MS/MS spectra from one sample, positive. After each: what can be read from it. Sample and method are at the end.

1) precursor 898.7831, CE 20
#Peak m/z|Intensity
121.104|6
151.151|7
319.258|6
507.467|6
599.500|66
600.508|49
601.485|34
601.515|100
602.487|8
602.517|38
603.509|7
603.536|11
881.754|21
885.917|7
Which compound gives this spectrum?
Composition C57H104NO6+; not identified further. A better scan would help confirm this. It comes off at 8.3 min.

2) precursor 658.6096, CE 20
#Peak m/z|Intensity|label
111.116|4|
125.133|5|C9H17+
137.058|43|
403.357|100|C27H47O2+
404.352|15|C26H46NO2+
404.366|7|
405.366|9|
641.582|9|
Which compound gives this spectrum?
C43H80NO3+; most likely C43H76O3 as [M+NH4]+. No structure assigned. A better scan would help confirm this. It comes off at 8.2 min.
Chance of each structure for C43H76O3 [M+NH4]+: CCCCCCCCCCCCCC(=O)Oc1c(C)c(C)c2c(c1C)CCC(C)(CCCC(C)CCCC(C)CCCC(C)C)O2: 25% | CCCCCCCCCCCCCCCCC1(C)CCc2c(C)c(OC(=O)CCCCCCCCCCCCC)c(C)c(C)c2O1: 18% | not listed: 57%

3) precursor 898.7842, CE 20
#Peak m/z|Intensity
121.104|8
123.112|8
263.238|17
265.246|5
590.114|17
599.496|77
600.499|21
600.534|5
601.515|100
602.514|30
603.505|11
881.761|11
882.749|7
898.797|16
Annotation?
Composition C57H104NO6+; not identified further. A better scan would help confirm this. It comes off at 8.3 min.

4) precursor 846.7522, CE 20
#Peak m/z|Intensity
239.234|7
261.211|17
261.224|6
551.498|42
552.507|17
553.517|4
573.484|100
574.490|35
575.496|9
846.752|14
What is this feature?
Composition C53H100NO6+; not identified further. A better scan would help confirm this. It comes off at 8.3 min.

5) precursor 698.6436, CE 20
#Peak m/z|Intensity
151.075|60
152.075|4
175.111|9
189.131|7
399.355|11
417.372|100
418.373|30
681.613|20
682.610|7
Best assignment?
Tentative formulas, best first: C46H84NO3+ 0.77. The first would be C46H80O3 as [M+NH4]+. Under C46H84NO3+: peaks explained: 682.610 C45H80NO3+, 417.372 C28H49O2+, 175.111 C12H15O+, 151.075 C9H11O2+. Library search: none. It comes off at 8.3 min.

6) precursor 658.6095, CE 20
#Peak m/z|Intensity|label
125.133|4|C9H17+
137.061|62|
403.358|100|C27H47O2+
404.357|27|
641.585|7|C43H77O3+ loss of NH3
642.593|12|C43H78O3+•
Identity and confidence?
C43H80NO3+; most likely C43H76O3 as [M+NH4]+. No structure assigned. A better scan would help confirm this. It comes off at 8.2 min.
Chance of each structure for C43H76O3 [M+NH4]+: CCCCCCCCCCCCCC(=O)Oc1c(C)c(C)c2c(c1C)CCC(C)(CCCC(C)CCCC(C)CCCC(C)C)O2: 25% | CCCCCCCCCCCCCCCCC1(C)CCc2c(C)c(OC(=O)CCCCCCCCCCCCC)c(C)c(C)c2O1: 18% | not listed: 57%

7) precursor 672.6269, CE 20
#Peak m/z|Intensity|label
151.076|60|C9H11O2+
152.080|7|
153.090|12|C9H13O2+
417.372|100|C28H49O2+
418.375|32|
419.386|4|C28H51O2+
655.603|14|C44H79O3+ loss of NH3
Identity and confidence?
Tentatively CCCCCCCCCCCCCCCC(=O)Oc1cc2c(c(C)c1C)OC(C)(CCCC(C)CCCC(C)CCCC(C)C)CC2 or a related isomer (C44H78O3, [M+NH4]+). It comes off at 8.3 min.
Chance of each structure for C44H78O3 [M+NH4]+: CCCCCCCCCCCCCCCC(=O)Oc1cc2c(c(C)c1C)OC(C)(CCCC(C)CCCC(C)CCCC(C)C)CC2: 22% | CCCCCCCCCCCCCCCC(=O)Oc1cc2c(c(C)c1C)OC(C)C(CCCC(C)CCCC(C)CCCC(C)C)C2: 7% | CCCCCCCCCCCCCCCCC1(C)CCc2cc(OC(=O)CCCCCCCCCCCCCCC)c(C)c(C)c2O1 (in silico): 5% | CCCCCCCCCCCCCCCC(=O)Oc1cc(C)c2c(c1C)CCC(C)(CCCC(C)CCCC(C)CCCC(C)C)O2 (in silico): 3% | not listed: 63%

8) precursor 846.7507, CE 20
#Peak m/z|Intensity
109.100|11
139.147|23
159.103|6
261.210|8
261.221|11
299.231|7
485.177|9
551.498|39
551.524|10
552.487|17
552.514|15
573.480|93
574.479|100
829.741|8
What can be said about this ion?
Composition C53H100NO6+; not identified further. A better scan would help confirm this. It comes off at 8.3 min.

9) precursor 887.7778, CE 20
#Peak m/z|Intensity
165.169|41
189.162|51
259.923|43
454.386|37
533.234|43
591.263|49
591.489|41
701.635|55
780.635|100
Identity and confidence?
Composition C55H103N2O6+; not identified further. Another ion of the same compound would help confirm this. Much of the strong signal is not assigned to this ion. It comes off at 8.2 min.

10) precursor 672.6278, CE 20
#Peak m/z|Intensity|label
151.075|52|C9H11O2+
152.079|5|
153.091|11|C9H13O2+
417.371|100|C28H49O2+
418.375|30|
419.380|5|
655.597|12|
656.603|6|
Best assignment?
C44H82NO3+; most likely C44H78O3 as [M+NH4]+. No structure assigned. A better scan would help confirm this. It comes off at 8.3 min.
Chance of each structure for C44H78O3 [M+NH4]+: CCCCCCCCCCCCCCCC(=O)Oc1cc2c(c(C)c1C)OC(C)(CCCC(C)CCCC(C)CCCC(C)C)CC2: 13% | CCCCCCCCCCCCCCCC(=O)Oc1cc2c(c(C)c1C)OC(C)C(CCCC(C)CCCC(C)CCCC(C)C)C2: 12% | not listed: 75%

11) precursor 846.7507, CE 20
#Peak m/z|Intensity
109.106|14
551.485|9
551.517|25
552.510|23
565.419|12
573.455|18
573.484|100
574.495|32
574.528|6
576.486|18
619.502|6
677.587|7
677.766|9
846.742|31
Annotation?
Composition C53H100NO6+; not identified further. A better scan would help confirm this. It comes off at 8.3 min.

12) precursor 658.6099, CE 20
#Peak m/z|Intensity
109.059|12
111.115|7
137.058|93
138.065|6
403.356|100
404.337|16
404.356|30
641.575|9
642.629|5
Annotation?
Composition C43H80NO3+; not identified further. A better scan would help confirm this. It comes off at 8.2 min.

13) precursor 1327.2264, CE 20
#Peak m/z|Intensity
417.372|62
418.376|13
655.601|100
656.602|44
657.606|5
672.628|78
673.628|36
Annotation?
Ion formula probably C88H160NO6+. Another ion of the same compound would help confirm this. Much of the strong signal is not assigned to this ion. It comes off at 8.3 min.

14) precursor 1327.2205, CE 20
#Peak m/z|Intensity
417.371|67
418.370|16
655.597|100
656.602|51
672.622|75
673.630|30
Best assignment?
Composition C88H160NO6+; not identified further. Another ion of the same compound would help confirm this. Much of the strong signal is not assigned to this ion. It comes off at 8.3 min.

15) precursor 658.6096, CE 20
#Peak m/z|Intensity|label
111.118|9|
137.060|50|C8H9O2+
403.356|100|C27H47O2+
403.372|42|
404.346|13|
404.364|42|C27H48O2+•
641.566|4|
642.576|5|
Which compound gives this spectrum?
C43H80NO3+; most likely C43H76O3 as [M+NH4]+. No structure assigned. A better scan would help confirm this. It comes off at 8.2 min.
Chance of each structure for C43H76O3 [M+NH4]+: CCCCCCCCCCCCCC(=O)Oc1c(C)c(C)c2c(c1C)CCC(C)(CCCC(C)CCCC(C)CCCC(C)C)O2: 37% | CCCCCCCCCCCCCCCCC1(C)CCc2c(C)c(OC(=O)CCCCCCCCCCCCC)c(C)c(C)c2O1: 24% | not listed: 39%

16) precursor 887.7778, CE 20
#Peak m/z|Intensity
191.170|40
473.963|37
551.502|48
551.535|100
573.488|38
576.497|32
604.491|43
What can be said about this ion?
Composition C55H103N2O6+; not identified further. Another ion of the same compound would help confirm this. It comes off at 8.2 min.

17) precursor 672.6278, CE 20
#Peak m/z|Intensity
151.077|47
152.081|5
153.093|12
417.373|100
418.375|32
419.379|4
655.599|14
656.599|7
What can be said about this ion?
Composition C44H82NO3+; not identified further. A better scan would help confirm this. It comes off at 8.4 min.

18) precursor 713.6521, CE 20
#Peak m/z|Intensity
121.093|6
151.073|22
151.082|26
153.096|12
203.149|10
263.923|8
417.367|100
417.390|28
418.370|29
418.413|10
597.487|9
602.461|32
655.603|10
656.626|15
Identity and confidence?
Composition C46H85N2O3+; not identified further. Another ion of the same compound would help confirm this. Much of the strong signal is not assigned to this ion. It comes off at 8.3 min.

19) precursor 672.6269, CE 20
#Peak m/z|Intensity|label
151.076|51|C9H11O2+
152.079|6|
153.090|11|C9H13O2+
417.371|100|C28H49O2+
418.374|30|
419.377|4|
655.599|12|
656.604|8|
Which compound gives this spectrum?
Tentatively CCCCCCCCCCCCCCCC(=O)Oc1cc2c(c(C)c1C)OC(C)(CCCC(C)CCCC(C)CCCC(C)C)CC2 or a related isomer (C44H78O3, [M+NH4]+). It comes off at 8.3 min.
Chance of each structure for C44H78O3 [M+NH4]+: CCCCCCCCCCCCCCCC(=O)Oc1cc2c(c(C)c1C)OC(C)(CCCC(C)CCCC(C)CCCC(C)C)CC2: 22% | CCCCCCCCCCCCCCCC(=O)Oc1cc2c(c(C)c1C)OC(C)C(CCCC(C)CCCC(C)CCCC(C)C)C2: 7% | CCCCCCCCCCCCCCCCC1(C)CCc2cc(OC(=O)CCCCCCCCCCCCCCC)c(C)c(C)c2O1 (in silico): 5% | CCCCCCCCCCCCCCCC(=O)Oc1cc(C)c2c(c1C)CCC(C)(CCCC(C)CCCC(C)CCCC(C)C)O2 (in silico): 3% | not listed: 63%

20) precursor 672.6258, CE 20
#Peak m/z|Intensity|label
151.075|51|C9H11O2+
152.078|6|
153.090|9|C9H13O2+
417.371|100|C28H49O2+
418.374|34|
419.380|5|
655.598|11|
656.603|6|
Annotation?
Tentatively CCCCCCCCCCCCCCCC(=O)Oc1cc2c(c(C)c1C)OC(C)(CCCC(C)CCCC(C)CCCC(C)C)CC2 or a related isomer (C44H78O3, [M+NH4]+). It comes off at 8.3 min.
Chance of each structure for C44H78O3 [M+NH4]+: CCCCCCCCCCCCCCCC(=O)Oc1cc2c(c(C)c1C)OC(C)(CCCC(C)CCCC(C)CCCC(C)C)CC2: 22% | CCCCCCCCCCCCCCCC(=O)Oc1cc2c(c(C)c1C)OC(C)C(CCCC(C)CCCC(C)CCCC(C)C)C2: 7% | CCCCCCCCCCCCCCCCC1(C)CCc2cc(OC(=O)CCCCCCCCCCCCCCC)c(C)c(C)c2O1 (in silico): 5% | CCCCCCCCCCCCCCCC(=O)Oc1cc(C)c2c(c1C)CCC(C)(CCCC(C)CCCC(C)CCCC(C)C)O2 (in silico): 3% | not listed: 63%

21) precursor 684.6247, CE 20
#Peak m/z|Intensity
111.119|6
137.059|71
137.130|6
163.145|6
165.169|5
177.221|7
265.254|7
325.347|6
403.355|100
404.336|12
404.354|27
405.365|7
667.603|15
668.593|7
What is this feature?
Precursor loses NH3 to 667.603. Tentative formulas, best first: C45H82NO3+ 0.81. The first would be C45H78O3 as [M+NH4]+. Under C45H82NO3+: fragments: 667.603 C45H79O3+, 404.354 C26H46NO2+, 403.355 C27H47O2+, 325.347 C22H45O+, 137.059 C8H9O2+. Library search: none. It comes off at 8.2 min.

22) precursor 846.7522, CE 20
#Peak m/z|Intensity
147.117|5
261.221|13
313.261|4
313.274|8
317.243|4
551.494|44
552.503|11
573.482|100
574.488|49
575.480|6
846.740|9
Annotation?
Composition C53H100NO6+; not identified further. A better scan would help confirm this. It comes off at 8.3 min.

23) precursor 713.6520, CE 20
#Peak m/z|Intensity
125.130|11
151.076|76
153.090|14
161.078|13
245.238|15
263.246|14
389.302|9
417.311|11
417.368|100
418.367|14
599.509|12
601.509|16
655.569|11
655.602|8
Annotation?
Composition C46H85N2O3+; not identified further. Another ion of the same compound would help confirm this. Much of the strong signal is not assigned to this ion. It comes off at 8.4 min.

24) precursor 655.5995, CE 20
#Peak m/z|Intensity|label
135.072|4|
139.075|5|C8H11O2+
151.075|68|C9H11O2+
152.078|7|
153.092|7|C9H13O2+
417.372|100|C28H49O2+
418.376|28|
Annotation?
C44H79O3+; most likely C44H78O3 as [M+H]+. No structure assigned. Another ion of the same compound would help confirm this. It comes off at 8.3 min.

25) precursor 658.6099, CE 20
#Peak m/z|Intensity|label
125.132|10|C9H17+
137.059|51|C8H9O2+
403.357|100|C27H47O2+
404.354|21|C26H46NO2+
404.374|5|
405.355|24|
What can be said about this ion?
Composition C43H80NO3+; not identified further. A better scan would help confirm this. It comes off at 8.2 min.

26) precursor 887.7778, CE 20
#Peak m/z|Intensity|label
325.277|82|C23H35N+•
355.310|100|C24H39N2+
583.294|58|
769.945|58|
887.774|63|precursor
Which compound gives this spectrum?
Ion formula probably C55H103N2O6+. Another ion of the same compound would help confirm this. It comes off at 8.2 min.

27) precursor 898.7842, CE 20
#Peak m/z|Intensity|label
247.241|17|C18H31+
263.228|26|
263.244|13|
339.299|12|
599.512|87|
600.470|23|
600.510|43|C39H68O4+•
601.509|100|C38H67NO4+•
601.536|40|
602.534|34|C35H72NO6+
603.508|13|
603.537|18|C39H71O4+
881.739|18|
898.789|20|precursor
Which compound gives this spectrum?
Composition C57H104NO6+; not identified further. Class: Glycerolipids. A better scan would help confirm this. It comes off at 8.3 min.

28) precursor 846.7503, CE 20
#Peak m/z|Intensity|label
105.075|5|
109.099|4|
261.221|20|C18H29O+
313.276|5|
551.502|53|C35H67O4+
552.502|14|
552.527|10|
573.484|100|
574.486|43|
575.488|4|
587.697|4|
846.756|22|precursor
Best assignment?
Composition C53H100NO6+; not identified further. Class: Glycerolipids. A better scan would help confirm this. It comes off at 8.3 min.

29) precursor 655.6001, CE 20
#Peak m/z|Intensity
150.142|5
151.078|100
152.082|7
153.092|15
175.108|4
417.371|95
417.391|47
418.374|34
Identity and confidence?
Composition C44H79O3+; not identified further. Another ion of the same compound would help confirm this. Much of the strong signal is not assigned to this ion. It comes off at 8.4 min.

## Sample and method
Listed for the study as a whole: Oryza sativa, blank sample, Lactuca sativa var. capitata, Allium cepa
Mass spectrometer: Waters Xevo G2 Q-Tof
Sample: organism: Prunus mume; tissue: fruit
Dataset: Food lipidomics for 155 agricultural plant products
